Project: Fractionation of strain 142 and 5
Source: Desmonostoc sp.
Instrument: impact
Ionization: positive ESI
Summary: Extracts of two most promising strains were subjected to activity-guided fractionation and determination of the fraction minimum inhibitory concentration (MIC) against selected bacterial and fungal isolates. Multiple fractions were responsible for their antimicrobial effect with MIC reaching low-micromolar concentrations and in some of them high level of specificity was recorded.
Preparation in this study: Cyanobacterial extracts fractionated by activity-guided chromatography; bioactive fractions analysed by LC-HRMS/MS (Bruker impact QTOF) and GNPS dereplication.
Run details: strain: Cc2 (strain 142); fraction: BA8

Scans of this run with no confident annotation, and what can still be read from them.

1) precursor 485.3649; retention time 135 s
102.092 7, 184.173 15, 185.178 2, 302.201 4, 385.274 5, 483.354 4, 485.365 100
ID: Best ion formula, uncertain: C26H49N2O6+. This scan alone may not settle the call.
Chance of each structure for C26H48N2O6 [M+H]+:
CC1(C)CC(OC(=O)CCC(=O)OC2CC(C)(C)N(CCO)C(C)(C)C2)CC(C)(C)N1CCO, p=31%
CCON1C(C)(C)CC(OC(=O)CCC(=O)OC2CC(C)(C)N(OCC)C(C)(C)C2)CC1(C)C, p=3%
none of these, p=66%

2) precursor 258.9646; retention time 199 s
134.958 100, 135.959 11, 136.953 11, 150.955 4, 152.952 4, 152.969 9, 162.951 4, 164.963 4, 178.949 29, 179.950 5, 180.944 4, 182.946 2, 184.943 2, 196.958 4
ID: Likely inorganic or metal-containing ion.

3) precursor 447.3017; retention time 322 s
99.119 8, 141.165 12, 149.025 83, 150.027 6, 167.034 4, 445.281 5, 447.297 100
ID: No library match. No formula scored well. Fragments with one fitting formula: 141.165 C10H21+, 99.119 C7H15+.

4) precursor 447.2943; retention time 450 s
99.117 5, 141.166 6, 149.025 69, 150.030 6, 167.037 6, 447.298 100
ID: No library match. No formula scored well. Fragments with one fitting formula: 141.166 C10H21+, 99.117 C7H15+.

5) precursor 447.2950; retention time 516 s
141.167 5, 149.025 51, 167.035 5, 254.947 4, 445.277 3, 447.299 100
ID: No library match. Ranked ion formulas (unconfirmed): C21H44NaO8+ (score 0.29, explains 87%). Fragments with one fitting formula: 141.167 C10H21+.

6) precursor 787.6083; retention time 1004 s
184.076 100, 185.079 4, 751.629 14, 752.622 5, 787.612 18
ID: Best ion formula, uncertain: C43H84N2O8P+.

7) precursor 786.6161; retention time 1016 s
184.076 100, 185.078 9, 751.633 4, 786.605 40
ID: A weak lead: SM 38:4;O3, C43H81N2O7P, [M+NH4]+.

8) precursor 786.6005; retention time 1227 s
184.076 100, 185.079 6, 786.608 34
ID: Best ion formula, uncertain: C44H85NO8P+. Likely class: Glycerophospholipids. This scan alone may not settle the call.

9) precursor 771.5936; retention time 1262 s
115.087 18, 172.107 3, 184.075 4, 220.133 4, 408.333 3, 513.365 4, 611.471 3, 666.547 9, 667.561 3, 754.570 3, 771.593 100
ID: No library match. No formula scored well. Neutral losses: NH3 to 754.570. Fragments with one fitting formula: 115.087 C5H11N2O+.

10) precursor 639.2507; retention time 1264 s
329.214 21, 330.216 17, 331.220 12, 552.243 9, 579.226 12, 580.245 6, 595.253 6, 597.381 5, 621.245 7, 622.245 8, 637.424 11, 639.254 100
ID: Best ion formula, uncertain: C35H35N4O8+.

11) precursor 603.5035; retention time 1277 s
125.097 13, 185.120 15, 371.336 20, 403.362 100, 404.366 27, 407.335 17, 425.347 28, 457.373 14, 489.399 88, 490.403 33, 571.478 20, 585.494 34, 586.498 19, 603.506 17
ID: Best ion formula, uncertain: C38H67O5+.

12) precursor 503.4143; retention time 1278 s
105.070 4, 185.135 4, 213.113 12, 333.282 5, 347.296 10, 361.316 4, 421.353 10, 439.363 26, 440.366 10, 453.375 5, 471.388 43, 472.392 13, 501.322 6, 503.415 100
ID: Best ion formula, uncertain: C32H55O4+.

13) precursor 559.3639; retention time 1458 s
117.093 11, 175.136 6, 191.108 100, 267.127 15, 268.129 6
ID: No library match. Ranked ion formulas (unconfirmed): C33H51O7+ (score 0.15, explains 100%).
